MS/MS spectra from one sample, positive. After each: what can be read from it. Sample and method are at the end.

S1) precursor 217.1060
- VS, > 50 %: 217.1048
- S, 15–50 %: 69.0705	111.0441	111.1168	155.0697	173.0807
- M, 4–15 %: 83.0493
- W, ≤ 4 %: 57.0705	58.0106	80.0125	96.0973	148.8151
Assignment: Ranked ion formulas (unconfirmed): C10H17O5+ 0.82. Top candidate: [M+H]+ of C10H16O5. If C10H17O5+: main product ions: 173.0807 C8H13O4+, 155.0697 C8H11O3+, 111.1168 C8H15+, 111.0441 C6H7O2+, 83.0493 C5H7O+, 69.0705 C5H9+, 57.0705 C4H9+. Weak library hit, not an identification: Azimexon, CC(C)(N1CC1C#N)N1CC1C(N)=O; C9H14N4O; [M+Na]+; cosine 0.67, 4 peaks. Retention 13.9 min.

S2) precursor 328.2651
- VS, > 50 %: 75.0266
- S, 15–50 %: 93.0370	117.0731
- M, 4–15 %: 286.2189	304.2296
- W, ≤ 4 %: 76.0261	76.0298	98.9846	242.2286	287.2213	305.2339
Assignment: Precursor loses C3H6 to 286.2189. Ranked ion formulas (unconfirmed): C19H38NOS+ 0.20. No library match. Retention 13.9 min.

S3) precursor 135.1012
- VS, > 50 %: 73.0653 [C4H9O+ (*CCOCC)]
- S, 15–50 %: 89.0601 [C4H9O2+ (C2H6O lost)]
- W, ≤ 4 %: 59.0498	74.0685	117.0734	117.0913	135.1013 [C6H15O3+ precursor]
Assignment: [M+H]+ of C6H14O3, probably 2-(2-Ethoxyethoxy)ethanol, CCOCCOCCO. Class: Organooxygen compounds. Confidence 0.80. Retention 13.9 min.
Ranked candidates for C6H14O3 [M+H]+: 2-(2-Ethoxyethoxy)ethanol, CCOCCOCCO 0.80 | none of these 0.20

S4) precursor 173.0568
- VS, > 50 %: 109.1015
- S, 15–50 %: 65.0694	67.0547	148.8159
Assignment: Composition C6H14KO3+; not identified further. Another ion of the same compound would help confirm this. Retention 13.9 min.

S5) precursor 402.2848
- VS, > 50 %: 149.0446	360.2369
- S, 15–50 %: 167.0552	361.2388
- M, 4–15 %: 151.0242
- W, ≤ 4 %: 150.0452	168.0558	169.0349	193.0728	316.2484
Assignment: Reads as siloxane background ion. Confidence 0.95. Retention 14.0 min.

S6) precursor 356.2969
- VS, > 50 %: 75.0267 [C3H7S+]
- S, 15–50 %: 93.0370 [C3H9OS+]	117.0731 [C6H13S+]	332.2600
- M, 4–15 %: 69.0705 [C5H9+]	81.0700 [C6H9+]	83.0861 [C6H11+]	95.0861 [C7H11+]	109.1011 [C8H13+]	149.1326 [C11H17+]	161.0962	176.1197	177.0909	249.1850
Assignment: Ion formula probably C21H42NOS+. This scan alone may not settle the call. Confidence 0.74. Retention 14.0 min.

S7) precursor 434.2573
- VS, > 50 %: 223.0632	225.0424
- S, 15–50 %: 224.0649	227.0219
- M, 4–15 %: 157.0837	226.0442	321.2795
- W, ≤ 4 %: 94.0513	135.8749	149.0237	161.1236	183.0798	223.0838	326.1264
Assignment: Reads as siloxane background ion. Confidence 0.95. Retention 14.0 min.

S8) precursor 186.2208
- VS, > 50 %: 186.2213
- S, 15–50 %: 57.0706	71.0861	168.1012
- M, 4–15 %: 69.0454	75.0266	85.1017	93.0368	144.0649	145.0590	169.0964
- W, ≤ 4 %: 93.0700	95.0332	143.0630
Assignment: Composition C12H28N+; not identified further. Retention 14.0 min.

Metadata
Listed for the study as a whole: Bacteria, Fungi
Mass spectrometer: Q Exactive Plus
Preparation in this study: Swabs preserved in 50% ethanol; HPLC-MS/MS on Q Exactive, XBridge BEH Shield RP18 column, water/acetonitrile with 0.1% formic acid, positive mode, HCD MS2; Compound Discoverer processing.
Material: building material coupon swab
Setting: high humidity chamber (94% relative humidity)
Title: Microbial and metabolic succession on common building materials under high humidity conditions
